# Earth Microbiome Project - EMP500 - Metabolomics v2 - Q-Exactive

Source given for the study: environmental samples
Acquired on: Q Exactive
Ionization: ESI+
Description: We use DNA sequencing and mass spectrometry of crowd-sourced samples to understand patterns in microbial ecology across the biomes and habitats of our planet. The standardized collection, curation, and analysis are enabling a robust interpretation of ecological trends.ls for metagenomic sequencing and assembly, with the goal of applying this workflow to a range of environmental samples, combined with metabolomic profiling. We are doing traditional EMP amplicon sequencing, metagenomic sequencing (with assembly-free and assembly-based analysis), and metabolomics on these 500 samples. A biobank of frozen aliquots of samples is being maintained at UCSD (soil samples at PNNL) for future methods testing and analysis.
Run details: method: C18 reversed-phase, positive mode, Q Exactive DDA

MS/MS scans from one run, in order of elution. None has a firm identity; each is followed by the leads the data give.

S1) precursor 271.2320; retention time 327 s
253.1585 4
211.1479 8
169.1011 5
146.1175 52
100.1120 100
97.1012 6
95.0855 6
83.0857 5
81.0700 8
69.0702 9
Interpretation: Small ions: 69.0702 C5H9+. No confident formula. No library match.

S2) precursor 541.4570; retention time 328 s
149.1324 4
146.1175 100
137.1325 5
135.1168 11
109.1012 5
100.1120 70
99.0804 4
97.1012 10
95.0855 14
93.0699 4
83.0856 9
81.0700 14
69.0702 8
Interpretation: Small ions: 146.1175 C7H16NO2+, 135.1168 C10H15+, 100.1120 C6H14N+, 95.0855 C7H11+, 81.0700 C6H9+. Formula candidates: C31H61N2O5+, score 0.81. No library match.

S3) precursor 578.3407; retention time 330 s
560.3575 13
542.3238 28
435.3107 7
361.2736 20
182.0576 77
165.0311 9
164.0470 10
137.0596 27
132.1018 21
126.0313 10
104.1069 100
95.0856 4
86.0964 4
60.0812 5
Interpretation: Small ions: 132.1018 C6H14NO2+, 104.1069 C5H14NO+, 60.0812 C3H10N+. No confident formula. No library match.

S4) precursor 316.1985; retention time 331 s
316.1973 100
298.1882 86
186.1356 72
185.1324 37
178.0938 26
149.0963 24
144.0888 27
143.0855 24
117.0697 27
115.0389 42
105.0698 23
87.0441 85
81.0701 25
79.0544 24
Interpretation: Neutral losses: H2O to 298.1882. Composition C20H27O3+; not identified further. What was isolated is the M+1 isotope of that ion.

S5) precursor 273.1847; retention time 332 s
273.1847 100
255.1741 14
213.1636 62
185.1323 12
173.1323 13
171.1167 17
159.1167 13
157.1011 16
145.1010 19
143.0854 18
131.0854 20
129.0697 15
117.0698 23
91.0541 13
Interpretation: Neutral losses: H2O to 255.1741, C2H4O2 to 213.1636. Tentatively the lipid FA 18:5;O (C18H26O3, [M+H-H2O]+).

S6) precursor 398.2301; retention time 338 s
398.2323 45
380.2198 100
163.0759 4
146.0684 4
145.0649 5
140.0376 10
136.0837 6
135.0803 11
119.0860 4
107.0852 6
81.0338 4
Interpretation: Neutral losses: H2O to 380.2198. Small ions: 135.0803 C9H11O+, 107.0852 C8H11+. No confident formula. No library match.

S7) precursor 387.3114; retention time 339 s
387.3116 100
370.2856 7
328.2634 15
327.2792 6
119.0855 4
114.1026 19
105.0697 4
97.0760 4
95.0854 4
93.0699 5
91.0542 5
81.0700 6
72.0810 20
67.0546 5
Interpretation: Neutral losses: NH3 to 370.2856. Likely formula C23H38N4O ([M+H]+, ion C23H39N4O+).

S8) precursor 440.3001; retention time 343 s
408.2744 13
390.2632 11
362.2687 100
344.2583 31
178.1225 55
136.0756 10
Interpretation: Neutral losses: CH4O to 408.2744. Ion formula probably C24H42NO6+.

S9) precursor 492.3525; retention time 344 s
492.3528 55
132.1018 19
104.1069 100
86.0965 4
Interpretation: Ion formula probably C25H50NO8+.

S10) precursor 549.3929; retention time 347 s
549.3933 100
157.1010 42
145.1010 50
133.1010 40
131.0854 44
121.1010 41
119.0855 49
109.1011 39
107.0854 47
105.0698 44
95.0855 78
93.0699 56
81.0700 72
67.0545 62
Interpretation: Small ions: 145.1010 C11H13+, 95.0855 C7H11+, 93.0699 C7H9+, 81.0700 C6H9+, 67.0545 C5H7+. Formula candidates: C36H53O4+, score 0.46; C28H57N2O6S+, score 0.43. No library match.

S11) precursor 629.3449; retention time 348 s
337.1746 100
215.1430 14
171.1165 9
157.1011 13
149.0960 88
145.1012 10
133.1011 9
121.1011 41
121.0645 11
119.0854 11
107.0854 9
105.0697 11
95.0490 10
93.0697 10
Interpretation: Small ions: 157.1011 C12H13+, 149.0960 C10H13O+, 121.1011 C9H13+, 119.0854 C9H11+, 105.0697 C8H9+. No confident formula. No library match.

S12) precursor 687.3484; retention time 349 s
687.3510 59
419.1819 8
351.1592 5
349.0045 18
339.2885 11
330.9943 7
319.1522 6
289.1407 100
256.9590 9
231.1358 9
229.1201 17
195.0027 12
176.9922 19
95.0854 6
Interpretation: Small ions: 95.0854 C7H11+. No confident formula. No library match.

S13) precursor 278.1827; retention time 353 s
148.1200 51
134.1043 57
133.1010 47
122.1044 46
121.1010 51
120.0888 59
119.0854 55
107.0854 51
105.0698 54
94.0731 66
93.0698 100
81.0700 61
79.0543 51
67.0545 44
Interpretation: Composition C17H25O3+; not identified further. What was isolated is the M+1 isotope of that ion.

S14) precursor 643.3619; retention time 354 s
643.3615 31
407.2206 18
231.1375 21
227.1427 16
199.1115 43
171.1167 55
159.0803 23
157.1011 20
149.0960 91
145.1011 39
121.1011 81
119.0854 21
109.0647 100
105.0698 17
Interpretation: Small ions: 171.1167 C13H15+, 149.0960 C10H13O+, 145.1011 C11H13+, 121.1011 C9H13+, 109.0647 C7H9O+. Formula candidates: C40H51O7+, score 0.76. The first would be C40H50O7 as [M+H]+. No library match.

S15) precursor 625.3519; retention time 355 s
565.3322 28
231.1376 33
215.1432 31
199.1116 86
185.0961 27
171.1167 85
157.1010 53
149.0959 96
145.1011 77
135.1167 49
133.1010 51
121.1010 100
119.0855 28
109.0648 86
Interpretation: Neutral losses: C2H4O2 to 565.3322. Ion formula probably C40H49O6+. This ion alone may not settle the call.

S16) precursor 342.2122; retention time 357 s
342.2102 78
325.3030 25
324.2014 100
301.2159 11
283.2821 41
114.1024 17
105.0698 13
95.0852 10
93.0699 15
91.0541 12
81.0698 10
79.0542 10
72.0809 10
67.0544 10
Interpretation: Neutral losses: H2O to 324.2014. Ion formula probably C14H32NO8+. The call may need more than this one scan.

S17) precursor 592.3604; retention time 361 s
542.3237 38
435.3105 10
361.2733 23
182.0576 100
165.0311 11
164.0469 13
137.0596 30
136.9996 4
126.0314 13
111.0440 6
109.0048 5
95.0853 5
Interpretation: Small ions: 111.0440 C6H7O2+. Formula candidates: C29H55NO9P+, score 0.86. The first would be C29H54NO9P as [M+H]+. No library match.

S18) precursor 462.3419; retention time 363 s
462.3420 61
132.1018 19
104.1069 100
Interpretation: [M+H]+ of C24H47NO7; a weak lead is LDGCC 14:0, CCCCCCCCCCCCCC(=O)OCC(O)COC(OCC[N+](C)(C)C)C(=O)[O-] or something close to it.
Ranked candidates for C24H47NO7 [M+H]+: 0.63 LDGCC 14:0, CCCCCCCCCCCCCC(=O)OCC(O)COC(OCC[N+](C)(C)C)C(=O)[O-]; 0.37 other

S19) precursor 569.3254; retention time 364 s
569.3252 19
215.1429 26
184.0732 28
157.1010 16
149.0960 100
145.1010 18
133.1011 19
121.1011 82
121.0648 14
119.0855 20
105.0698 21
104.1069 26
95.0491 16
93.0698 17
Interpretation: Small ions: 149.0960 C10H13O+, 121.1011 C9H13+, 119.0855 C9H11+, 105.0698 C8H9+, 104.1069 C5H14NO+. No confident formula. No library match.

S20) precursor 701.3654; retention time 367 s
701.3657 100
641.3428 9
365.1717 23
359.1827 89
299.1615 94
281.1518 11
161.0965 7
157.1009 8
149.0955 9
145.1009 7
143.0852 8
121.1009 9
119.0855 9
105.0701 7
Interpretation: Small ions: 157.1009 C12H13+, 143.0852 C11H11+, 121.1009 C9H13+, 119.0855 C9H11+, 105.0701 C8H9+. Formula candidates: C41H48F3N4O3+, score 0.44; C40H54NaO9+, score 0.22. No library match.

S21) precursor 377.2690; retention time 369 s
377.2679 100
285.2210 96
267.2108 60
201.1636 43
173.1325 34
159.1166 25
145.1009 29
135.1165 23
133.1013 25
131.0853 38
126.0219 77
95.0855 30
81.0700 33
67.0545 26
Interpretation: Likely the lipid MG 20:5 (C23H36O4, [M+H]+).

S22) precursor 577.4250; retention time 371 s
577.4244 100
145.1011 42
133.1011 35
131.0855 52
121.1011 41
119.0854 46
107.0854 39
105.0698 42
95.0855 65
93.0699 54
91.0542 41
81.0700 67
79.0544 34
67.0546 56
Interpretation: Ion formula probably C38H57O4+.

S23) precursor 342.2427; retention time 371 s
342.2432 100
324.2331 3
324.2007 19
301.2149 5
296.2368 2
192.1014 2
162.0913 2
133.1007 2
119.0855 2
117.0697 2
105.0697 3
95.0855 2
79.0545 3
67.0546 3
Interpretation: Neutral losses: H2O to 324.2331, CH2O2 to 296.2368. Composition C22H32NO2+; not identified further.

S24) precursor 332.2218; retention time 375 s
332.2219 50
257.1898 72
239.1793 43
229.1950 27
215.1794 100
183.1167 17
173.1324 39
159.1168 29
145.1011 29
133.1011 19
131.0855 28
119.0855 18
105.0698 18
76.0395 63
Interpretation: Neutral losses: C2H5NO2 to 257.1898. Tentatively the lipid FA 18:4;O amide of glycine (C20H31NO4, [M+H-H2O]+).

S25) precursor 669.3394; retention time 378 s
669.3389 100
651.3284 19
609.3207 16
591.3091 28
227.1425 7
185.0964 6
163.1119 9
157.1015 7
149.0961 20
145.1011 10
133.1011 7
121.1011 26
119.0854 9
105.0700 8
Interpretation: Neutral losses: H2O to 651.3284. Small ions: 163.1119 C11H15O+, 149.0961 C10H13O+, 145.1011 C11H13+, 121.1011 C9H13+, 119.0854 C9H11+. Formula candidates: C39H48F3O6+, score 0.53; C39H50NaO8+, score 0.35. The first would be C39H47F3O6 as [M+H]+. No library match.

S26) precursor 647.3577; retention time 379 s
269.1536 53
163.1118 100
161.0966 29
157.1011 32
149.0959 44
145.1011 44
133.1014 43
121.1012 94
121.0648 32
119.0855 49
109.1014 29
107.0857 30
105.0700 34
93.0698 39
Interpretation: Small ions: 163.1118 C11H15O+, 149.0959 C10H13O+, 145.1011 C11H13+, 121.1012 C9H13+, 119.0855 C9H11+. Formula candidates: C39H51O8+, score 0.72; C32H56O11P+, score 0.25. The first would be C39H50O8 as [M+H]+. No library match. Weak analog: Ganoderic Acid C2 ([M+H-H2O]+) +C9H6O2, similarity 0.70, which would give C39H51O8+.

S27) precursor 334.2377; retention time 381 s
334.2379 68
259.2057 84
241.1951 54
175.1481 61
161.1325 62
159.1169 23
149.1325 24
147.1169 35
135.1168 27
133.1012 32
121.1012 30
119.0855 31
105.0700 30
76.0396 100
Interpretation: Neutral losses: C2H5NO2 to 259.2057. Tentatively the lipid FA 18:4 amide of glycine (C20H31NO3, [M+H]+).

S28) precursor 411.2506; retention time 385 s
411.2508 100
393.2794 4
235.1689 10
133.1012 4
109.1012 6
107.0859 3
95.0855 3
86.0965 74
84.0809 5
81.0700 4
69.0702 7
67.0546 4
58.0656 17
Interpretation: Small ions: 109.1012 C8H13+, 86.0965 C5H12N+, 84.0809 C5H10N+, 69.0702 C5H9+, 58.0656 C3H8N+. No confident formula. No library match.

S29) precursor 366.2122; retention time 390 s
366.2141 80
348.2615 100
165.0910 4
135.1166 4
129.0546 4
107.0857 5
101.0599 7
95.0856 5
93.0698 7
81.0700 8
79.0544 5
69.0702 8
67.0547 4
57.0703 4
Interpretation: Small ions: 101.0599 C5H9O2+, 95.0856 C7H11+, 93.0698 C7H9+, 81.0700 C6H9+, 69.0702 C5H9+. No confident formula. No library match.
